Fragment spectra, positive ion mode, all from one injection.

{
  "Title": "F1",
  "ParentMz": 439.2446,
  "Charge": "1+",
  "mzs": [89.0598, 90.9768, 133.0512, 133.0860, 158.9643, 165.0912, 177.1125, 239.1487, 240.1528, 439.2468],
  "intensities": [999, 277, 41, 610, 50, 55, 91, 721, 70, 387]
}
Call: Best ion formula, uncertain: C25H36NaO5+. Another ion of the same compound would help confirm this. RT 7.2 min.
Peaks: 439.2468: C25H36NaO5+ precursor | 165.0912: C10H13O2+

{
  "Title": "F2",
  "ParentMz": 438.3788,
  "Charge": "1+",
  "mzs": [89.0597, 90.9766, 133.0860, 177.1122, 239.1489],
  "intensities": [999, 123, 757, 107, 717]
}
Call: C23H52NO6+; most likely C23H48O6 as [M+NH4]+. No structure assigned. Class: Organooxygen compounds. RT 7.2 min.
Chance of each structure for C23H48O6 [M+NH4]+: 2-[2-[2-[2-(2-tridecoxyethoxy)ethoxy]ethoxy]ethoxy]ethanol, CCCCCCCCCCCCCOCCOCCOCCOCCOCCO: 0.13 | CCCCCCCCCCCC(C)OCCOCCOCCOCCOCCO (in silico): 0.08 | CCCCCCCC(CCCCC)OCCOCCOCCOCCOCCO: 0.03 | something else: 0.76
Peaks: 239.1489: C10H23O6+ (loss of C13H29N)

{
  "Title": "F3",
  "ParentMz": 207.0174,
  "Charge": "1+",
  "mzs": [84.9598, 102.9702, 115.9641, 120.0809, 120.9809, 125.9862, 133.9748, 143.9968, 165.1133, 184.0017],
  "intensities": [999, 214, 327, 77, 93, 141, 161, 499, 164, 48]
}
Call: Reads as inorganic or metal-containing ion. RT 7.2 min.

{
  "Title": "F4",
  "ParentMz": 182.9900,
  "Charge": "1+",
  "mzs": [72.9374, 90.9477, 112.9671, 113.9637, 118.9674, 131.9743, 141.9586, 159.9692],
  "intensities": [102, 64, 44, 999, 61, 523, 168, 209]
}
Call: Reads as inorganic or metal-containing ion. RT 7.3 min.

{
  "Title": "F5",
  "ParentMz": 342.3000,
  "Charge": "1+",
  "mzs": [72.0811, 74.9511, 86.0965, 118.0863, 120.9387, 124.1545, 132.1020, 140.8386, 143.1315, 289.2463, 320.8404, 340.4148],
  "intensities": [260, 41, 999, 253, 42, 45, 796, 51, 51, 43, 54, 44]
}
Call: [M+H]+ of C20H39NO3; a weak lead is Leu-C14:0, CCCCCCCCCCCCCC(=O)NC(CC(C)C)C(=O)O or something close to it. Class: Carboxylic acids and derivatives. RT 7.4 min.
Peaks: 132.1020: C6H14NO2+ | 118.0863: C5H12NO2+ | 86.0965: C5H12N+ | 72.0811: C4H10N+

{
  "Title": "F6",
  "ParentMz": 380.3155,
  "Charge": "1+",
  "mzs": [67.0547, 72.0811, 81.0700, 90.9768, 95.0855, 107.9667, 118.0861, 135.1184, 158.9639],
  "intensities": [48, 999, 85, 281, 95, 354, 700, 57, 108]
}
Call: Tentatively the lipid FA 18:2 amide of norvaline (C23H41NO3, [M+H]+). RT 7.5 min.
Peaks: 118.0861: C5H12NO2+ | 95.0855: C7H11+ | 81.0700: C6H9+ | 72.0811: C4H10N+ | 67.0547: C5H7+

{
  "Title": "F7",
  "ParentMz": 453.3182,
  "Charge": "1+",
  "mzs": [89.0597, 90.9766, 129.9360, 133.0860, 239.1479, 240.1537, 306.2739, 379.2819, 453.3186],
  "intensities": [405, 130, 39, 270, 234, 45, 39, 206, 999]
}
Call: Best ion formula, uncertain: C24H46NaO6+. RT 7.6 min.
Chance of each structure for C24H46O6 [M+Na]+: Sorbitan stearate, CCCCCCCCCCCCCCCCCC(=O)OCC(O)C1OCC(O)C1O: 0.16 | Diglyceryl monooleate, CCCCCCCCC=CCCCCCCCC(=O)OCC(O)COCC(O)CO: 0.04 | 2-(hydroxymethyl)-6-[(Z)-octadec-9-enoxy]oxane-3,4,5-triol, CCCCCCCCC=CCCCCCCCCOC1OC(CO)C(O)C(O)C1O: 0.03 | something else: 0.77
Peaks: 453.3186: C24H46NaO6+ precursor | 379.2819: C21H40NaO4+ (loss of C3H6O2) | 239.1479: C10H23O6+

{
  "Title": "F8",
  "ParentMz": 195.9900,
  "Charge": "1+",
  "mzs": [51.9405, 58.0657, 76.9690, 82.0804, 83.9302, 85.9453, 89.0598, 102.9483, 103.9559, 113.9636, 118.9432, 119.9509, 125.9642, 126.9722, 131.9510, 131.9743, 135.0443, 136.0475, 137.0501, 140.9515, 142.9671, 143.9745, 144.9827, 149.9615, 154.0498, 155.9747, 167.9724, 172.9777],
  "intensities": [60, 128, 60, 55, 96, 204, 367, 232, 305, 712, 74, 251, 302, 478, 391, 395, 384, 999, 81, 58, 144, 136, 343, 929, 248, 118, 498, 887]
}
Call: Reads as inorganic or metal-containing ion. RT 7.7 min.

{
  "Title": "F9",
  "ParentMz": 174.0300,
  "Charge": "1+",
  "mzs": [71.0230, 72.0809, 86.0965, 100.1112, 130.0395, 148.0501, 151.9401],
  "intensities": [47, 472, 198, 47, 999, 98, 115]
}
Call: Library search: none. No formula scored well. Losses from the precursor: CO2 to 130.0395. Small ions: 130.0395 C7H4N3+. RT 7.7 min.

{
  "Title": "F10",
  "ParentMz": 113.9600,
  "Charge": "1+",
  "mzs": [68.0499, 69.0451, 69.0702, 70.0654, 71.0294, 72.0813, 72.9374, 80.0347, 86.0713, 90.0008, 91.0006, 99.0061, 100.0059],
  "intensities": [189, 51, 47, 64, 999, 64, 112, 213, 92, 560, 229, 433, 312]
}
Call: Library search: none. No formula scored well. RT 7.7 min.

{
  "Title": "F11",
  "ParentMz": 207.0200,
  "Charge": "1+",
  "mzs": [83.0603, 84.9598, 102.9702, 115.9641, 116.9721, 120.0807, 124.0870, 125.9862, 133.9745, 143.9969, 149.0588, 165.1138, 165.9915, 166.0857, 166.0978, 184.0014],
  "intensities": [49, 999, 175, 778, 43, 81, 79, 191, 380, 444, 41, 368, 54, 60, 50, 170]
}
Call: Reads as inorganic or metal-containing ion. RT 7.7 min.

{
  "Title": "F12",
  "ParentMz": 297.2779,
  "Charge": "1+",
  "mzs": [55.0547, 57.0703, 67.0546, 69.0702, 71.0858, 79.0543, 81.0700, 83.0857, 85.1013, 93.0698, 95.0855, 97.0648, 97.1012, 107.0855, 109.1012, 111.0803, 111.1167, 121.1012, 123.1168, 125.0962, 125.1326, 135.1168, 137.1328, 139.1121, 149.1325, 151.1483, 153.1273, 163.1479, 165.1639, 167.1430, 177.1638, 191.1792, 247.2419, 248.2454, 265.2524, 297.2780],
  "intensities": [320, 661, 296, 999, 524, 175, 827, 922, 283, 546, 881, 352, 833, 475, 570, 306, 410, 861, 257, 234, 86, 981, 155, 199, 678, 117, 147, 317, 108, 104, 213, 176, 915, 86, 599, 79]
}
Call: Tentatively the lipid FA 18:1 methyl ester (C19H36O2, [M+H]+). RT 7.8 min.
Peaks: 297.2780: C19H37O2+ precursor | 265.2524: C18H33O+ (loss of CH4O) | 247.2419: C18H31+ (loss of CH6O2) | 167.1430: C11H19O+ (loss of C8H18O) | 165.1639: C12H21+ (loss of C7H16O2) | 163.1479: C12H19+ (loss of C7H18O2) | 153.1273: C10H17O+ (loss of C9H20O) | 151.1483: C11H19+ (loss of C8H18O2) | 149.1325: C11H17+ (loss of C8H20O2) | 139.1121: C9H15O+ (loss of C10H22O) | 137.1328: C10H17+ (loss of C9H20O2) | 135.1168: C10H15+ (loss of C9H22O2) | 125.1326: C9H17+ (loss of C10H20O2) | 125.0962: C8H13O+ (loss of C11H24O) | 123.1168: C9H15+ (loss of C10H22O2) | 121.1012: C9H13+ (loss of C10H24O2) | 111.1167: C8H15+ (loss of C11H22O2) | 111.0803: C7H11O+ (loss of C12H26O) | 109.1012: C8H13+ (loss of C11H24O2) | 107.0855: C8H11+ (loss of C11H26O2) | 97.1012: C7H13+ | 97.0648: C6H9O+ | 95.0855: C7H11+ | 93.0698: C7H9+ | 85.1013: C6H13+ | 83.0857: C6H11+ | 81.0700: C6H9+ | 79.0543: C6H7+ | 71.0858: C5H11+ | 69.0702: C5H9+ | 67.0546: C5H7+ | 57.0703: C4H9+ | 55.0547: C4H7+

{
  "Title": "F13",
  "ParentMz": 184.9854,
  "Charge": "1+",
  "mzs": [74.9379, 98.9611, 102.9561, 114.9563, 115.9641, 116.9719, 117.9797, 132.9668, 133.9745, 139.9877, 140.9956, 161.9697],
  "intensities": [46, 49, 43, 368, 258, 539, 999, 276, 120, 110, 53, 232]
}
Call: Reads as inorganic or metal-containing ion. RT 7.8 min.

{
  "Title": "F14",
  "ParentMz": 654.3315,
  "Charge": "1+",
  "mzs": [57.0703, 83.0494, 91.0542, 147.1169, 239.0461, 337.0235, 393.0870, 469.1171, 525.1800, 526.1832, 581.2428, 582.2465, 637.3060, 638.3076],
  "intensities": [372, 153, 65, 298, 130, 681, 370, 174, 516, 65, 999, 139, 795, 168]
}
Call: [M+NH4]+ of C33H50O8P2; best candidate, uncertain: CC(C)(C)c1ccc(OP2(=O)OCC3(CO2)COP(=O)(Oc2ccc(C(C)(C)C)cc2C(C)(C)C)OC3)c(C(C)(C)C)c1. Class: Organic phosphoric acids and derivatives. RT 7.9 min.
Chance of each structure for C33H50O8P2 [M+NH4]+: CC(C)(C)c1ccc(OP2(=O)OCC3(CO2)COP(=O)(Oc2ccc(C(C)(C)C)cc2C(C)(C)C)OC3)c(C(C)(C)C)c1: 0.64 | something else: 0.36
Peaks: 637.3060: C33H51O8P2+ (loss of NH3) | 581.2428: C29H43O8P2+ (loss of C4H11N) | 525.1800: C25H35O8P2+ (loss of C8H19N) | 469.1171: C21H27O8P2+ (loss of C12H27N) | 393.0870: C15H23O8P2+ | 337.0235: C11H15O8P2+ | 239.0461: C11H12O4P+ | 147.1169: C11H15+ | 91.0542: C7H7+ | 83.0494: C5H7O+ | 57.0703: C4H9+

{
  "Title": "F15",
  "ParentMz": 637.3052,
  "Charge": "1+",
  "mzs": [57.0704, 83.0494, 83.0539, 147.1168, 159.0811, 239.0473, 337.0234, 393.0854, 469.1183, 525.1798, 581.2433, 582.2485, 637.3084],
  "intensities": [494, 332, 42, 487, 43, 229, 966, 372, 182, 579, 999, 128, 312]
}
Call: [M+H]+ of C33H50O8P2; best candidate, uncertain: CC(C)(C)c1ccc(OP2(=O)OCC3(CO2)COP(=O)(Oc2ccc(C(C)(C)C)cc2C(C)(C)C)OC3)c(C(C)(C)C)c1. Class: Organic phosphoric acids and derivatives. RT 7.9 min.
Chance of each structure for C33H50O8P2 [M+H]+: CC(C)(C)c1ccc(OP2(=O)OCC3(CO2)COP(=O)(Oc2ccc(C(C)(C)C)cc2C(C)(C)C)OC3)c(C(C)(C)C)c1: 0.65 | something else: 0.35
Peaks: 637.3084: C33H51O8P2+ precursor | 581.2433: C29H43O8P2+ (loss of C4H8) | 525.1798: C25H35O8P2+ (loss of C8H16) | 469.1183: C21H27O8P2+ (loss of C12H24) | 393.0854: C15H23O8P2+ | 337.0234: C11H15O8P2+ | 239.0473: C11H12O4P+ | 159.0811: C11H11O+ | 147.1168: C11H15+ | 83.0494: C5H7O+ | 57.0704: C4H9+

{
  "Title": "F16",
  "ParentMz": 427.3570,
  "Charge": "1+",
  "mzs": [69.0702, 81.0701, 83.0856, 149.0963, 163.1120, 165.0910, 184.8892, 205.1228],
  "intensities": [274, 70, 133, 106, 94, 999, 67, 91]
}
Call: C29H47O2+; most likely C29H46O2 as [M+H]+. No structure assigned. Class: Prenol lipids. RT 7.9 min.
Chance of each structure for C29H46O2 [M+H]+: CC(C)=CCCC(C)=CCCC(C)CCCC1(C)CCc2c(C)c(O)c(C)c(C)c2O1: 0.49 | something else: 0.51
Peaks: 205.1228: C13H17O2+ | 165.0910: C10H13O2+ | 163.1120: C11H15O+ | 149.0963: C10H13O+ | 83.0856: C6H11+ | 81.0701: C6H9+ | 69.0702: C5H9+

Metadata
Source: Homo sapiens
Instrument: Q Exactive
Preparation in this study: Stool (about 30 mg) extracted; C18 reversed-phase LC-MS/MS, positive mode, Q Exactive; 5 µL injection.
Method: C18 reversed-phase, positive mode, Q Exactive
Material: feces
Clinical group: inflammatory bowel disease
Dataset: SEED - Hyperbaric
